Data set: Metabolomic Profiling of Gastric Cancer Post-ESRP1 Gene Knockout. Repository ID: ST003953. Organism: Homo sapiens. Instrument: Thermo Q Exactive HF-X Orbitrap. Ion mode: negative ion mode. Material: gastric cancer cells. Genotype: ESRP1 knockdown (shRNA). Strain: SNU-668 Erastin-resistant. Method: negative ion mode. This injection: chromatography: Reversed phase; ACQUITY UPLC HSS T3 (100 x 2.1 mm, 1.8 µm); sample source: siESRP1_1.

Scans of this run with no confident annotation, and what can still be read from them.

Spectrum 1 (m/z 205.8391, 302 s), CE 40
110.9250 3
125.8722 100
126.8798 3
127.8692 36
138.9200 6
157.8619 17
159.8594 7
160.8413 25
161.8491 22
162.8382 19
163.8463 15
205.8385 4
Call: Reads as inorganic or metal-containing ion.

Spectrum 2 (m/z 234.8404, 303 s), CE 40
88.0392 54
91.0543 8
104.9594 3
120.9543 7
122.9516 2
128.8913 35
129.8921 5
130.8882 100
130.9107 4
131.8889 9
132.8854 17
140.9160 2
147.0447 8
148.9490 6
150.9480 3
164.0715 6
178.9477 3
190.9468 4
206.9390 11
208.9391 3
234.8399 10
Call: Reads as inorganic or metal-containing ion.

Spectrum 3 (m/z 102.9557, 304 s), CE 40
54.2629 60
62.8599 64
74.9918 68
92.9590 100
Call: Reads as inorganic or metal-containing ion. This scan alone may not settle the call.

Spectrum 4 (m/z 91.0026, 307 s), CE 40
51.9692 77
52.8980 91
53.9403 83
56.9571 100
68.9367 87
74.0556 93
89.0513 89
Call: Reads as inorganic or metal-containing ion.

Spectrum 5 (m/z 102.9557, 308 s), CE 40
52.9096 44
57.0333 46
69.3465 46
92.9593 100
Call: Reads as inorganic or metal-containing ion. This scan alone may not settle the call.

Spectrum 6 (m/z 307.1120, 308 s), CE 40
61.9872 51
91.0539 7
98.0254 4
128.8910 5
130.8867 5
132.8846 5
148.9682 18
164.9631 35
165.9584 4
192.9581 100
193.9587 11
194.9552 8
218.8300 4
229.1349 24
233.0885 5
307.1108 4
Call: Ion formula probably C15H19N2O3S-. This spectrum alone may not be enough to confirm it. Some main peaks are unassigned, so the spectrum may be mixed.

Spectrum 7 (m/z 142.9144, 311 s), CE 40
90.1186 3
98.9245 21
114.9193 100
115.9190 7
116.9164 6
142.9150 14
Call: Reads as inorganic or metal-containing ion.

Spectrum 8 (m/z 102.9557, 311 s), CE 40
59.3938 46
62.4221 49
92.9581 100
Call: Reads as inorganic or metal-containing ion. This scan alone may not settle the call.

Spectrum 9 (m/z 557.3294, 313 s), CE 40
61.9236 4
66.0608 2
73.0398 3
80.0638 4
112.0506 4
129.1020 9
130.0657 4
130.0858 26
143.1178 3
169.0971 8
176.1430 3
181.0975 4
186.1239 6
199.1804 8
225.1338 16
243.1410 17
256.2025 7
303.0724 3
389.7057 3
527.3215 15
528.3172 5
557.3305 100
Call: Unassigned.

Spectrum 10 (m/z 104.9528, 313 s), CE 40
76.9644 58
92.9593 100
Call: Reads as inorganic or metal-containing ion. This scan alone may not settle the call.

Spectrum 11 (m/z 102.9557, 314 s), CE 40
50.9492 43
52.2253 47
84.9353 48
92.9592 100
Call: Reads as inorganic or metal-containing ion. This scan alone may not settle the call.

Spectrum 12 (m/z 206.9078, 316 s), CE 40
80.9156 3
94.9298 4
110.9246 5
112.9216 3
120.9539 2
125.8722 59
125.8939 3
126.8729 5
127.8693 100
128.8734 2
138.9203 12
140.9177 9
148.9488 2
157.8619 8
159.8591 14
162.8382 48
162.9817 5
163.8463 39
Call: Reads as inorganic or metal-containing ion.

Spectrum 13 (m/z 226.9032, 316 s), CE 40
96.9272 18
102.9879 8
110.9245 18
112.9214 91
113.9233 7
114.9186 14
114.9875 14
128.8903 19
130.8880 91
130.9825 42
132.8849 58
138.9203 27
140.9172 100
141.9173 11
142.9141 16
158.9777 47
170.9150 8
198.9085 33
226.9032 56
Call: Reads as inorganic or metal-containing ion. The spectrum may be mixed.

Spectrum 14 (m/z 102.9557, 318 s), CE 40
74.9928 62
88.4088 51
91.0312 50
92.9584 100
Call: Reads as inorganic or metal-containing ion. This scan alone may not settle the call.

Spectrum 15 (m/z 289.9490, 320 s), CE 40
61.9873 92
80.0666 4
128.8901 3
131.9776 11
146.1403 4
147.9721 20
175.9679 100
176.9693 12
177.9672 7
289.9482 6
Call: Reads as inorganic or metal-containing ion.

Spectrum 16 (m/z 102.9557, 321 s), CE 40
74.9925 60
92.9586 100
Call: Reads as inorganic or metal-containing ion. This scan alone may not settle the call.
